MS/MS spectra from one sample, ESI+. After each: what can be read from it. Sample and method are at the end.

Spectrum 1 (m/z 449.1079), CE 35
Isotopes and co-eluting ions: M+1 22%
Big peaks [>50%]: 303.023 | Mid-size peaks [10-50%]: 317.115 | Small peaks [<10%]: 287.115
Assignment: Ion formula probably C21H21O11+. A better scan would help confirm this. Much of the strong signal is not assigned to this ion. RT = 40.9 min

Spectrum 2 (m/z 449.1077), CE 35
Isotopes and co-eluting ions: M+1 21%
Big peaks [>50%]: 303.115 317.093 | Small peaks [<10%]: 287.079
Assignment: Ion formula probably C21H21O11+. A better scan would help confirm this. Much of the strong signal is not assigned to this ion. RT = 40.9 min

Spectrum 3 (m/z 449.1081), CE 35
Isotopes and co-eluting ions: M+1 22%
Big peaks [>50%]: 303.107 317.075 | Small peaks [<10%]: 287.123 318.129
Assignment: Ion formula probably C21H21O11+. A better scan would help confirm this. Much of the strong signal is not assigned to this ion. RT = 40.9 min

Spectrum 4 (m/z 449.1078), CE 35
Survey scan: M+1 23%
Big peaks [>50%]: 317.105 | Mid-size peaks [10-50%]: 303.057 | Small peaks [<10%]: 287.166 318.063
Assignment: Ion formula probably C21H21O11+. A better scan would help confirm this. Much of the strong signal is not assigned to this ion. RT = 40.9 min

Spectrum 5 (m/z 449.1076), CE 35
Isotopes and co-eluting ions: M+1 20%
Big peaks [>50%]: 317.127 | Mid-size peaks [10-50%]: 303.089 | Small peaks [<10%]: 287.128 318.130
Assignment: Ion formula probably C21H21O11+. A better scan would help confirm this. Much of the strong signal is not assigned to this ion. RT = 40.9 min

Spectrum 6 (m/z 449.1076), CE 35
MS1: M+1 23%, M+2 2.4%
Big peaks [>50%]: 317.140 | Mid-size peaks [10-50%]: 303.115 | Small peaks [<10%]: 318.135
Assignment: Ion formula probably C21H21O11+. A better scan would help confirm this. RT = 41.0 min.
Assigned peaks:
317.140 C18H21O5+
Candidates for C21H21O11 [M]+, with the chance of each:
COc1cc(-c2[o+]c3cc(O)cc(O)c3cc2OC2OCC(O)C(O)C2O)cc(O)c1O: 25%
none of these: 75%

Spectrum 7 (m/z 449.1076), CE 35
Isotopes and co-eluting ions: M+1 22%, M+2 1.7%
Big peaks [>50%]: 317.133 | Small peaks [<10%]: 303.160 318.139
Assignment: Ion formula probably C21H21O11+. A better scan would help confirm this. Much of the strong signal is not assigned to this ion. RT = 41.0 min

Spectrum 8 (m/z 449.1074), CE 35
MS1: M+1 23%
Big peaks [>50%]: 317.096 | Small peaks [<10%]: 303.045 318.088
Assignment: Ion formula probably C21H21O11+. A better scan would help confirm this. Much of the strong signal is not assigned to this ion. RT = 41.0 min

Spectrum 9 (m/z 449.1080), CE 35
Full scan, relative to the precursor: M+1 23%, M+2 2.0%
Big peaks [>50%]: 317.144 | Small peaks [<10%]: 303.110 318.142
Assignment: Ion formula probably C21H21O11+. A better scan would help confirm this. Much of the strong signal is not assigned to this ion. RT = 41.1 min

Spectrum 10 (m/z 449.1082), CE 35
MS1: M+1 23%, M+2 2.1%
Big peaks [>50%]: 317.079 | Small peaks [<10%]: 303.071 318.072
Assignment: Ion formula probably C21H21O11+. A better scan would help confirm this. RT = 41.1 min.
Assigned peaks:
317.079 C20H13O4+
303.071 C12H15O9+
Candidates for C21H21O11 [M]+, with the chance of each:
COc1cc(-c2[o+]c3cc(O)cc(O)c3cc2OC2OCC(O)C(O)C2O)cc(O)c1O: 25%
none of these: 75%

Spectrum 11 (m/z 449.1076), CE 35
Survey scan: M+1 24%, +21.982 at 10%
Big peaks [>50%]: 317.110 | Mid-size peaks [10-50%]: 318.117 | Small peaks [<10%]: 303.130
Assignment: Ion formula probably C21H21O11+. A better scan would help confirm this. Much of the strong signal is not assigned to this ion. RT = 41.2 min

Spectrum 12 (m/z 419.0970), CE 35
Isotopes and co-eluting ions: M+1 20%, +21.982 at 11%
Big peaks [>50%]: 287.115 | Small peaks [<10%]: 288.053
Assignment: The ion is C20H19O10+. A better scan would help confirm this. Much of the strong signal is not assigned to this ion. RT = 41.9 min

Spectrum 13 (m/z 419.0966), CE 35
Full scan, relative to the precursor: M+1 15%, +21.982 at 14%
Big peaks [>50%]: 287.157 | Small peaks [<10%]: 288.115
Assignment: The ion is C20H19O10+. A better scan would help confirm this. Much of the strong signal is not assigned to this ion. RT = 42.2 min

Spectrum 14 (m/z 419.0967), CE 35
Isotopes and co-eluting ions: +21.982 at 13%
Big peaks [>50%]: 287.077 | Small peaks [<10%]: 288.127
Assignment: The ion is C20H19O10+. A better scan would help confirm this. RT = 42.2 min.
Assigned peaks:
287.077 C12H15O8+

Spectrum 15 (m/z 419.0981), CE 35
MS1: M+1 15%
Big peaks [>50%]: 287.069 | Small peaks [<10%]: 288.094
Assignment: The ion is C20H19O10+. A better scan would help confirm this. RT = 42.2 min.
Assigned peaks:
287.069 C19H11O3+

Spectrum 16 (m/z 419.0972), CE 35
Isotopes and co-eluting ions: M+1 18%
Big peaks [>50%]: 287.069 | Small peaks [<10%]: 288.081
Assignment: The ion is C20H19O10+. A better scan would help confirm this. RT = 42.2 min.
Assigned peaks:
287.069 C19H11O3+

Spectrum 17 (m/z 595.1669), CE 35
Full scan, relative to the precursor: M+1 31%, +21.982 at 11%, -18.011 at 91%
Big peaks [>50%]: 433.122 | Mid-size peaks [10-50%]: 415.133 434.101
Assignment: Ion formula probably C27H31O15+. A better scan would help confirm this. RT = 44.4 min

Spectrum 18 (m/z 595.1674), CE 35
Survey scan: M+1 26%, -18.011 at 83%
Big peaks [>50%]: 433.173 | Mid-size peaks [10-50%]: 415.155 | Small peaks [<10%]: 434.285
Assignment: Ion formula probably C27H31O15+. A better scan would help confirm this. RT = 44.5 min

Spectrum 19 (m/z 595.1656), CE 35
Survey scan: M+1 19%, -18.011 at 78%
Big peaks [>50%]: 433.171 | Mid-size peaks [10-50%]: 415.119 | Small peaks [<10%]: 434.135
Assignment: Ion formula probably C27H31O15+. A better scan would help confirm this. RT = 44.6 min

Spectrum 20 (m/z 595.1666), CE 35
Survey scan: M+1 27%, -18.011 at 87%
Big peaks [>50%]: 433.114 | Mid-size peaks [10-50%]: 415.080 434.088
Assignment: Ion formula probably C27H31O15+. RT = 44.6 min.
Assigned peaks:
433.114 C21H21O10+
415.080 C24H15O7+

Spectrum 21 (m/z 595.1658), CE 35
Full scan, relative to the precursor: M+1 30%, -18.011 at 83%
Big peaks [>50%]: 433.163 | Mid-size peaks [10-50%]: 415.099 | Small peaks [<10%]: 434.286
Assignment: Ion formula probably C27H31O15+. A better scan would help confirm this. RT = 44.6 min.
Assigned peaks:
415.099 C21H19O9+

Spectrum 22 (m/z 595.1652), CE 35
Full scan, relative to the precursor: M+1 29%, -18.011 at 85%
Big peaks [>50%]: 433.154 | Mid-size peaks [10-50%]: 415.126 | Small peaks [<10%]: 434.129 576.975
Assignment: Ion formula probably C27H31O15+. A better scan would help confirm this. RT = 44.6 min

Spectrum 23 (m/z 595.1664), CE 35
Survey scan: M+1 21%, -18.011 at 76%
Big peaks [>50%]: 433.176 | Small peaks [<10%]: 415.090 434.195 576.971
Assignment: Ion formula probably C27H31O15+. A better scan would help confirm this. Much of the strong signal is not assigned to this ion. RT = 44.6 min

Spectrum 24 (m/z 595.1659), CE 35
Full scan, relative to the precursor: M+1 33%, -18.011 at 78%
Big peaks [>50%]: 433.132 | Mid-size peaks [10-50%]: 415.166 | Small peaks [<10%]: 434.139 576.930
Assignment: Ion formula probably C27H31O15+. A better scan would help confirm this. RT = 44.6 min

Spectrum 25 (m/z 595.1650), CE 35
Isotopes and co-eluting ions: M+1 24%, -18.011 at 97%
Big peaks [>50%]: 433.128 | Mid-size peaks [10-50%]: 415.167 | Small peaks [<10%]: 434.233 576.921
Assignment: Ion formula probably C27H31O15+. A better scan would help confirm this. RT = 44.7 min.
Assigned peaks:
433.128 C25H21O7+

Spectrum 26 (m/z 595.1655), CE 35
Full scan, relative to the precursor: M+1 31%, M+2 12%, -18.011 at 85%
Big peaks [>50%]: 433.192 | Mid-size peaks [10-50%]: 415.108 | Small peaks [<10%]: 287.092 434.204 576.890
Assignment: Ion formula probably C27H31O15+. A better scan would help confirm this. Much of the strong signal is not assigned to this ion. RT = 44.7 min

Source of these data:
Listed for the study as a whole: Lotus japonicus, blank sample
Mass spectrometer: LTQ-FT (Thermo Fisher Scientific)
Sample metadata: ecotype: MG-20; organism: Lotus japonicus; tissue: flower
Title: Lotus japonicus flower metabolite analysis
